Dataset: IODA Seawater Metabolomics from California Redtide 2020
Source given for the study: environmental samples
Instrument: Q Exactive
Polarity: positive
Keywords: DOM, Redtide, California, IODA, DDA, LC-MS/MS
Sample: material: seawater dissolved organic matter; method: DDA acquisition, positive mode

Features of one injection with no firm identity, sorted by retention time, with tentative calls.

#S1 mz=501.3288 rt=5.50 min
s, > 33 %: [86.0970 [C5H12N+] 176.0918 [C7H14NO4+] 289.1757 [C13H25N2O5+] 185.1649 [C10H21N2O+] 213.1597 [C11H21N2O2+]]
m, 8–33 %: [144.0655 [C6H10NO3+] 199.1805 [C11H23N2O+] 116.0709 [C5H10NO2+] 227.1753 [C12H23N2O2+] 229.1547 [C11H21N2O3+]]
Annotation: Tentative composition C24H45N4O7+. Confidence 0.65.

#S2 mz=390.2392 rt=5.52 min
s, > 33 %: [277.1548 [C15H21N2O3+ (C6H11NO lost)] 86.0970 [C5H12N+]]
m, 8–33 %: [120.0811 [C8H10N+] 180.1019 [C10H14NO2+] 164.0740 199.1805 [C11H23N2O+ (C10H9NO3 lost)] 130.0864 [C6H12NO2+] 183.1493 [C10H19N2O+] 211.1441 [C11H19N2O2+ (C10H13NO2 lost)] 390.2363 [C21H32N3O4+ (precursor)]]
Annotation: Ion C21H32N3O4+, likely [M+H]+ of C21H31N3O4; structure open. A better scan would help confirm this. Confidence 0.86.

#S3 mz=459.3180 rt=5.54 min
s, > 33 %: [86.0969 [C5H12N+] 146.1175 [C7H16NO2+]]
m, 8–33 %: [233.1494 [C10H21N2O4+] 199.1804 [C11H23N2O+] 173.1284 [C8H17N2O2+] 215.1389 [C10H19N2O3+] 201.0869 [C8H13N2O4+] 227.1753 [C12H23N2O2+] 247.1651 [C11H23N2O4+]]
w, ≤ 8 %: [141.0658 [C6H9N2O2+]]
Annotation: Ion C22H43N4O6+, likely [M+H]+ of C22H42N4O6; structure open. Confidence 0.81.

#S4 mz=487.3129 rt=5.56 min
s, > 33 %: [86.0970 [C5H12N+] 271.1652 [C13H23N2O4+] 116.0709 [C5H10NO2+] 171.1492 [C9H19N2O+]]
m, 8–33 %: [261.1262 [C17H15N3+•] 257.1497 [C12H21N2O4+] 215.1391 [C10H19N2O3+] 84.0450 [C4H6NO+] 211.1442 [C11H19N2O2+] 243.1338 [C11H19N2O4+]]
Annotation: Ion C23H43N4O7+, likely [M+H]+ of C23H42N4O7; structure open. A better scan would help confirm this. Confidence 0.86.

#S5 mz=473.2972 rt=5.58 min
s, > 33 %: [86.0970 [C5H12N+] 146.1175 [C7H16NO2+] 201.1233 [C9H17N2O3+] 229.1547 [C11H21N2O3+] 229.1183 [C10H17N2O4+] 257.1494 [C12H21N2O4+] 116.0708 [C5H10NO2+]]
m, 8–33 %: [245.1858 [C12H25N2O3+] 217.1545 [C10H21N2O3+] 169.0971 [C8H13N2O2+]]
Annotation: Ion C22H41N4O7+, likely [M+H]+ of C22H40N4O7; structure open. A better scan would help confirm this. Confidence 0.85.

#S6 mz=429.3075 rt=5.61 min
s, > 33 %: [86.0970 [C5H12N+] 146.1176 [C7H16NO2+]]
m, 8–33 %: [185.1647 [C10H21N2O+] 185.1286 [C9H17N2O2+] 217.1547 [C10H21N2O3+] 157.1336 [C8H17N2O+] 213.1597 [C11H21N2O2+] 171.1128 [C8H15N2O2+] 143.1179 [C7H15N2O+] 284.1969 [C14H26N3O3+ (C7H15NO2 lost)]]
Annotation: Ion C21H41N4O5+, likely [M+H]+ of C21H40N4O5; structure open. Confidence 0.87.

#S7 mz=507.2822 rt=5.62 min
s, > 33 %: [86.0970 [C5H12N+] 120.0810 [C8H10N+] 116.0709 [C5H10NO2+] 229.1547 [C11H21N2O3+]]
m, 8–33 %: [176.0918 [C7H14NO4+] 180.1019 [C10H14NO2+] 257.1495 [C12H21N2O4+] 84.0450 [C4H6NO+] 251.1391 [C13H19N2O3+] 305.1496 [C16H21N2O4+]]
Annotation: Ion C25H39N4O7+, likely [M+H]+ of C25H38N4O7; structure open. A better scan would help confirm this. Confidence 0.79.

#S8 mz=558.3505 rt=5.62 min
s, > 33 %: [86.0970 [C5H12N+]]
m, 8–33 %: [116.0709 [C5H10NO2+] 176.0918 [C7H14NO4+] 215.1391 [C10H19N2O3+] 284.1968 [C14H26N3O3+] 243.1338 [C11H19N2O4+] 185.1648 [C10H21N2O+] 143.1179 [C7H15N2O+] 146.1175 [C7H16NO2+] 314.1702]
Annotation: Tentative composition C26H48N5O8+. A better scan would help confirm this. Confidence 0.73.
